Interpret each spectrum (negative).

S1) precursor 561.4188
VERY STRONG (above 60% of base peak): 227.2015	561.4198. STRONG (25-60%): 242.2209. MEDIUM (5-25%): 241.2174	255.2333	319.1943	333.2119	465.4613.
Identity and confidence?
Ion formula probably C31H61O6S-. It comes off at 9.7 min.

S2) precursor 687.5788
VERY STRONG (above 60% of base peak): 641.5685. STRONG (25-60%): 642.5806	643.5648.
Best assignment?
Reads as inorganic or metal-containing ion. It comes off at 9.4 min.

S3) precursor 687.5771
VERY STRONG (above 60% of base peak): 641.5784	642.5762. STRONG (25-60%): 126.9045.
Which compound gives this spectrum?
Ion formula probably C40H79O8-. A better scan would help confirm this. It comes off at 9.5 min.

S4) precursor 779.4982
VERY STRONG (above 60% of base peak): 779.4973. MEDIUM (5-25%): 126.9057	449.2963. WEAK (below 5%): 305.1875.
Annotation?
Ion formula probably C40H75O12S-. A better scan would help confirm this. It comes off at 9.8 min.

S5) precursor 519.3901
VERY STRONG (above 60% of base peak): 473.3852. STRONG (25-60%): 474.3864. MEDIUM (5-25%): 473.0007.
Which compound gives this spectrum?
Losses from the precursor: CH2O2 to 473.3852. Ion formula probably C28H55O8-. It comes off at 9.5 min.

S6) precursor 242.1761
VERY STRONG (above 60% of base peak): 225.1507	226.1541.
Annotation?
Losses from the precursor: NH3 to 225.1507. Ion C13H24NO3-, likely [M-H]- of C13H25NO3; structure open. Likely class: Fatty Acyls. A better scan would help confirm this. It comes off at 9.6 min.
Possible structures for C13H25NO3 [M-H]- (probability): 13-amino-13-oxotridecanoic acid, NC(=O)CCCCCCCCCCCC(=O)O (in silico), p=13%; 2-amino-4-oxotridecanoic acid, CCCCCCCCCC(=O)CC(N)C(=O)O, p=3%; not listed, p=84%

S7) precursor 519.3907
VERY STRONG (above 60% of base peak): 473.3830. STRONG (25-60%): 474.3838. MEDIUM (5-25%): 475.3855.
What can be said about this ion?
Ion formula probably C28H55O8-. It comes off at 9.6 min.

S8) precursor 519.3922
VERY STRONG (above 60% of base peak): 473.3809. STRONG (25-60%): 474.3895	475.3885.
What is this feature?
Ion formula probably C28H55O8-. A better scan would help confirm this. It comes off at 9.4 min.

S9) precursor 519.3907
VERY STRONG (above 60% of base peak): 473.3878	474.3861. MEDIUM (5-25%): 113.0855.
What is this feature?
The ion is C28H55O8-. A better scan would help confirm this. It comes off at 9.7 min.

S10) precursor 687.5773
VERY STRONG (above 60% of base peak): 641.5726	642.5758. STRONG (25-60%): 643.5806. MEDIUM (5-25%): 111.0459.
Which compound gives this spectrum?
Reads as inorganic or metal-containing ion. It comes off at 9.5 min.

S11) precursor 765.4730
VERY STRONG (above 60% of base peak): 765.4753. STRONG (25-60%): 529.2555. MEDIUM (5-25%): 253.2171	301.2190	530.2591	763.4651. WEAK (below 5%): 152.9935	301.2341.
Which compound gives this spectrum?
Ion formula probably C42H70O10P-. It comes off at 9.5 min.

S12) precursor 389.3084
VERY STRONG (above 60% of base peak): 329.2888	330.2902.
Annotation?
The ion is C25H41O3-. A better scan would help confirm this. It comes off at 9.5 min.

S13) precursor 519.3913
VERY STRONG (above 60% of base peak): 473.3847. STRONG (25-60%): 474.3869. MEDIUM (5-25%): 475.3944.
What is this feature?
Losses from the precursor: CH2O2 to 473.3847. Ion formula probably C28H55O8-. It comes off at 9.4 min.

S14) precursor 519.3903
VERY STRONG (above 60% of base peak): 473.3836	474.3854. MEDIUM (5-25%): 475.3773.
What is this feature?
Losses from the precursor: CH2O2 to 473.3836. The ion is C28H55O8-. A better scan would help confirm this. It comes off at 9.7 min.

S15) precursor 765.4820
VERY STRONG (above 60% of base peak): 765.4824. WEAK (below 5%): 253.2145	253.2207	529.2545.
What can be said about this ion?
The ion is C39H73O12S-. A better scan would help confirm this. It comes off at 9.5 min.

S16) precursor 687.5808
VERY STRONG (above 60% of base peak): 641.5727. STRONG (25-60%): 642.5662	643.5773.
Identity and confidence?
Reads as inorganic or metal-containing ion. It comes off at 9.4 min.

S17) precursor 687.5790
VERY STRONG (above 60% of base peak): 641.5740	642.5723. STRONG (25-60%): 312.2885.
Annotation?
Losses from the precursor: CH2O2 to 641.5740. Ion formula probably C40H79O8-. A better scan would help confirm this. Much of the strong signal is not assigned to this ion. It comes off at 9.3 min.

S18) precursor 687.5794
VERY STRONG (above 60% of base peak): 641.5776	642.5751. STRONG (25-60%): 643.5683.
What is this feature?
Reads as inorganic or metal-containing ion. It comes off at 9.4 min.

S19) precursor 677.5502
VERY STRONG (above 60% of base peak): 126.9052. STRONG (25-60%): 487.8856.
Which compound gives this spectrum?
Reads as inorganic or metal-containing ion. A better scan would help confirm this. It comes off at 9.8 min.

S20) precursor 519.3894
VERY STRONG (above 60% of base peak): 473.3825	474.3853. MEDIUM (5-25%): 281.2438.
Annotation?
Losses from the precursor: CH2O2 to 473.3825. The ion is C28H55O8-. A better scan would help confirm this. It comes off at 9.5 min.

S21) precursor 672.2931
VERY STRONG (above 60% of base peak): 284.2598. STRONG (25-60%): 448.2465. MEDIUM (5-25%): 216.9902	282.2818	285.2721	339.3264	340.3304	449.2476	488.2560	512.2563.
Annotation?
Candidate ion formulas, none certain: C28H52NO13P2-, score 0.82. The first would be C28H53NO13P2 as [M-H]-. It comes off at 9.8 min.

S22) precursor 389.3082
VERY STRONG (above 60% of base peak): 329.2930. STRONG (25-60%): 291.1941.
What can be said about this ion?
The ion is C25H41O3-. A better scan would help confirm this. Much of the strong signal is not assigned to this ion. It comes off at 9.7 min.

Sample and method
Species: Asparagopsis taxiformis
MS platform: Bruker timsTOF
Material: gametophyte thalli
Time: Fall
Sampling year: 2022
Run details: sample source: sample; chromatography: Reversed phase; Phenomenex Kinetex C18 (50 x 2.1mm,1.7um)
Study: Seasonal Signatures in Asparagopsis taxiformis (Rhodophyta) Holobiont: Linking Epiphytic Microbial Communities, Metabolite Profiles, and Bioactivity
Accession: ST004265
